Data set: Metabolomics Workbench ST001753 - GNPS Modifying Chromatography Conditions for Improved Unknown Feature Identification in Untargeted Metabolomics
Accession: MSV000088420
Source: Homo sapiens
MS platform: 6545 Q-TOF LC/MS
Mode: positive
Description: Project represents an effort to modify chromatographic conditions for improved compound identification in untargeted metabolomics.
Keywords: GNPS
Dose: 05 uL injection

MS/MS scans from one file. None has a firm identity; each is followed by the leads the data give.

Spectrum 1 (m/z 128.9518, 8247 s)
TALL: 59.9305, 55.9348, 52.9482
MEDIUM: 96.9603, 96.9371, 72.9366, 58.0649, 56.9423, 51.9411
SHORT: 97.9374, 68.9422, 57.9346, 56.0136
Likely inorganic or metal-containing ion. Estimated probability 0.80.

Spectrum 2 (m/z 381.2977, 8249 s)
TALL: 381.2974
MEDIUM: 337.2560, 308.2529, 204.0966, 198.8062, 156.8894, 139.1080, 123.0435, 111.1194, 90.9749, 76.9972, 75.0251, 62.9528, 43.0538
Low-mass fragments fit 43.0538 C3H7+. Formula: undetermined. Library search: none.

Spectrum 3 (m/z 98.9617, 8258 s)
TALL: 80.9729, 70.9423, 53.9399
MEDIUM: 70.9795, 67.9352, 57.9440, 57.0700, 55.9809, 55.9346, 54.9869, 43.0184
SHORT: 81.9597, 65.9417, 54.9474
Likely inorganic or metal-containing ion. Estimated probability 0.80.

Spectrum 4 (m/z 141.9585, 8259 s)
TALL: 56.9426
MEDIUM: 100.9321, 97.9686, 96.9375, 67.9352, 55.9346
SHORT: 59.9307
Likely inorganic or metal-containing ion. Estimated probability 0.80.

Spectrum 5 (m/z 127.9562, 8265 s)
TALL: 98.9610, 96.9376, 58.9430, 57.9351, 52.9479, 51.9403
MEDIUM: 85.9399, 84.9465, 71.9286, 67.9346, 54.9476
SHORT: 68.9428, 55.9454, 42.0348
Likely inorganic or metal-containing ion. Estimated probability 0.80.

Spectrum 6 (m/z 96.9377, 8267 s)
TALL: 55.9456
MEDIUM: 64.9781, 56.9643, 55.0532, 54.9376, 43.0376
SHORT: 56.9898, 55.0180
Likely inorganic or metal-containing ion. Estimated probability 0.80.

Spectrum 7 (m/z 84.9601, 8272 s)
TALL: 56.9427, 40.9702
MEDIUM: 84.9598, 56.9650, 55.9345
Likely inorganic or metal-containing ion. Estimated probability 0.80.

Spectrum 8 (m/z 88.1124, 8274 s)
TALL: 46.0656 [C2H8N+ (C3H6 lost)], 43.0547 [C3H7+ (C2H7N lost)], 41.0390 [C3H5+ (C2H9N lost)]
MEDIUM: 88.1124 [C5H14N+ precursor], 60.0812 [C3H10N+ (C2H4 lost)], 55.9348, 44.0497 [C2H6N+ (C3H8 lost)]
SHORT: 45.0346, 42.0341
Ion C5H14N+, likely [M+H]+ of C5H13N; structure open. Class: Organonitrogen compounds. Estimated probability 0.89.
Chance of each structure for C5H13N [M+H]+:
  0.16 N-ethylpropan-1-amine, CCCNCC
  0.08 N,N-dimethylpropan-1-amine, CCCN(C)C
  0.04 N-ethylpropan-2-amine, CCNC(C)C
  0.03 methanidyl-methyl-propan-2-ylazanium, [CH2-][NH+](C)C(C)C
  0.69 other

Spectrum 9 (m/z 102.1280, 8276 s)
TALL: 102.1275 [C6H16N+ precursor], 74.0963 [C4H12N+ (C2H4 lost)], 58.0656 [C3H8N+ (C3H8 lost)], 46.0652 [C2H8N+ (C4H8 lost)]
MEDIUM: 73.9369, 72.0807 [C4H10N+ (C2H6 lost)], 46.0293, 44.0502 [C2H6N+ (C4H10 lost)]
SHORT: 72.9364, 41.0396 [C3H5+ (C3H11N lost)]
[M+H]+ of C6H15N, probably Triethylamine, CCN(CC)CC. Class: Organonitrogen compounds. Estimated probability 0.80.
Chance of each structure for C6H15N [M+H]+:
  0.80 Triethylamine, CCN(CC)CC
  0.20 other

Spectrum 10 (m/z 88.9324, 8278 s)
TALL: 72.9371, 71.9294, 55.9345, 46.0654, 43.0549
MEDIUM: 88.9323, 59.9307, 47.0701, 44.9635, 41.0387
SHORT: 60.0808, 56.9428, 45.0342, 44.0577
Probably not a sample metabolite as such: iron adduct ion, FeHO2+. Estimated probability 0.97.

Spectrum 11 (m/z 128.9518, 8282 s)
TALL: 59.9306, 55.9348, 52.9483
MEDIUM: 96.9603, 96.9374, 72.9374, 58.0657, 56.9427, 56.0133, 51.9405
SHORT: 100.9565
Likely inorganic or metal-containing ion. Estimated probability 0.80.

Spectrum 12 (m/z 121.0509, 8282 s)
TALL: 121.0508 [C5H5N4+ precursor], 94.0402 [C4H4N3+ (HCN lost)]
MEDIUM: 67.0294 [C3H3N2+ (C2H2N2 lost)], 52.0189 [C3H2N+ (C2H3N3 lost)]
SHORT: 43.0296
[M+H]+ of C5H4N4, probably Purine, c1ncc2nc[nH]c2n1. Estimated probability 0.86.
Chance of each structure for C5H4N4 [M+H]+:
  0.86 Purine, c1ncc2nc[nH]c2n1
  0.14 other

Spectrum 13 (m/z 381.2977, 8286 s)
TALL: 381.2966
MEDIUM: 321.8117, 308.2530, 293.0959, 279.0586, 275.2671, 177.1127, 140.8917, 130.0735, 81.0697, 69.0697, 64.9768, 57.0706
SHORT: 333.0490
Best ion formula, uncertain: C21H42NaO4+. This spectrum alone may not be enough to confirm it.

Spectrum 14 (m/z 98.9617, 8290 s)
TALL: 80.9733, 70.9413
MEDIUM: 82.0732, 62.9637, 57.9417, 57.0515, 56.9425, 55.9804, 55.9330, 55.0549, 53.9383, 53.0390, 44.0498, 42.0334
Likely inorganic or metal-containing ion. Estimated probability 0.80.

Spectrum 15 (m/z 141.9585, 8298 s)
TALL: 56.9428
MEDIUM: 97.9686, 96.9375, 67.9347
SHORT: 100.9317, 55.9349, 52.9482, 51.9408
Likely inorganic or metal-containing ion. Estimated probability 0.80.

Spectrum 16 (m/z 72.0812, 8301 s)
TALL: 44.0500 [C2H6N+ (C2H4 lost)]
MEDIUM: 72.0811 [C4H10N+ precursor], 55.9570, 42.0341 [C2H4N+ (C2H6 lost)]
SHORT: 43.9511
Best ion formula, uncertain: C4H10N+. Estimated probability 0.59.

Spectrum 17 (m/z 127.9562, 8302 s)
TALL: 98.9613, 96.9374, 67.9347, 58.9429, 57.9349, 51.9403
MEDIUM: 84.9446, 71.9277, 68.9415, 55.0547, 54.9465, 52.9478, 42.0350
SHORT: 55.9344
Likely inorganic or metal-containing ion. Estimated probability 0.80.

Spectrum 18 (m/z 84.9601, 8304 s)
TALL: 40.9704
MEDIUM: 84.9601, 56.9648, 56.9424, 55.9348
Likely inorganic or metal-containing ion. Estimated probability 0.80.

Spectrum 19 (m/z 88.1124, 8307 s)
TALL: 46.0658 [C2H8N+ (C3H6 lost)], 43.0546 [C3H7+ (C2H7N lost)], 41.0390 [C3H5+ (C2H9N lost)]
MEDIUM: 88.1114 [C5H14N+ precursor], 60.0810 [C3H10N+ (C2H4 lost)], 58.0653 [C3H8N+ (C2H6 lost)], 55.9351, 44.0501 [C2H6N+ (C3H8 lost)], 43.0179
SHORT: 55.9578
Ion C5H14N+, likely [M+H]+ of C5H13N; structure open. Class: Organonitrogen compounds. Estimated probability 0.89.
Chance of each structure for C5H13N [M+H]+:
  0.16 N-ethylpropan-1-amine, CCCNCC
  0.08 N,N-dimethylpropan-1-amine, CCCN(C)C
  0.04 N-ethylpropan-2-amine, CCNC(C)C
  0.03 methanidyl-methyl-propan-2-ylazanium, [CH2-][NH+](C)C(C)C
  0.69 other

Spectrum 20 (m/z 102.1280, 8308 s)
TALL: 102.1273 [C6H16N+ precursor], 74.0967 [C4H12N+ (C2H4 lost)], 72.0813 [C4H10N+ (C2H6 lost)], 58.0654 [C3H8N+ (C3H8 lost)], 46.0655 [C2H8N+ (C4H8 lost)]
MEDIUM: 57.9350, 57.0687, 44.0501 [C2H6N+ (C4H10 lost)], 41.0390 [C3H5+ (C3H11N lost)]
SHORT: 84.9369, 73.9380, 72.9365, 55.9572, 46.0293
[M+H]+ of C6H15N, probably Triethylamine, CCN(CC)CC. Class: Organonitrogen compounds. Estimated probability 0.80.
Chance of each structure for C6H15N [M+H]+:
  0.80 Triethylamine, CCN(CC)CC
  0.20 other

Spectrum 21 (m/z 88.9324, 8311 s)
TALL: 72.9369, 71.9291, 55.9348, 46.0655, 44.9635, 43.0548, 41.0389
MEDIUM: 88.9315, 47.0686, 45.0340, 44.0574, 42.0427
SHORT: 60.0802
Probably not a sample metabolite as such: iron adduct ion, FeHO2+. Estimated probability 0.97.

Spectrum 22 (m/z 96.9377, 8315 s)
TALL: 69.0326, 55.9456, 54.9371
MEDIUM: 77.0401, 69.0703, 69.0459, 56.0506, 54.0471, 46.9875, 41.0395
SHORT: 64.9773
Likely inorganic or metal-containing ion. A better scan would help confirm this. Estimated probability 0.78.

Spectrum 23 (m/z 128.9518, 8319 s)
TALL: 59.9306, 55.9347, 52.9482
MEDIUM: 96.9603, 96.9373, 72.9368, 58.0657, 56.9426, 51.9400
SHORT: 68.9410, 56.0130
Likely inorganic or metal-containing ion. Estimated probability 0.80.

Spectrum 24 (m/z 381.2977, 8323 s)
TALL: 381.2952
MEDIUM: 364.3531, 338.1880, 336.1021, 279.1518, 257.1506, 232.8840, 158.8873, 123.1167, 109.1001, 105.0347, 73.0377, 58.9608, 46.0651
Low-mass fragments fit 123.1167 C9H15+, 46.0651 C2H8N+. Formula: undetermined. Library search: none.

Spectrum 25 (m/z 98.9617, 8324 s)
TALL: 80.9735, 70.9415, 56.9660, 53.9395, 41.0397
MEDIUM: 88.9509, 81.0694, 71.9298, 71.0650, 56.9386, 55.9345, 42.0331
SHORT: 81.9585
Likely inorganic or metal-containing ion. Estimated probability 0.80.

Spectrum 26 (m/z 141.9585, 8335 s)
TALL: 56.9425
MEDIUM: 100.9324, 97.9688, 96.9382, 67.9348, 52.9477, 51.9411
Likely inorganic or metal-containing ion. Estimated probability 0.80.

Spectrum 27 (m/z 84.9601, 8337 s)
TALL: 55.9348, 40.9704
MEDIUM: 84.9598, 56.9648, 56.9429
Likely inorganic or metal-containing ion. Estimated probability 0.80.

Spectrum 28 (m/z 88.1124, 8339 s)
TALL: 46.0657 [C2H8N+ (C3H6 lost)], 43.0549 [C3H7+ (C2H7N lost)], 41.0394 [C3H5+ (C2H9N lost)]
MEDIUM: 88.1123 [C5H14N+ precursor], 55.9345, 44.0500 [C2H6N+ (C3H8 lost)]
SHORT: 60.0816, 58.0650 [C3H8N+ (C2H6 lost)]
Ion C5H14N+, likely [M+H]+ of C5H13N; structure open. Class: Organonitrogen compounds. Estimated probability 0.89.
Chance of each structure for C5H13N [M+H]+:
  0.16 N-ethylpropan-1-amine, CCCNCC
  0.08 N,N-dimethylpropan-1-amine, CCCN(C)C
  0.04 N-ethylpropan-2-amine, CCNC(C)C
  0.03 methanidyl-methyl-propan-2-ylazanium, [CH2-][NH+](C)C(C)C
  0.69 other

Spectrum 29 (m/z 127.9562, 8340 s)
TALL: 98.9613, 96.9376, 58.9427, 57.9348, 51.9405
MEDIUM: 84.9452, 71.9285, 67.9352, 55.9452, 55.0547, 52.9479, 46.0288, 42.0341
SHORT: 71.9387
Likely inorganic or metal-containing ion. Estimated probability 0.80.
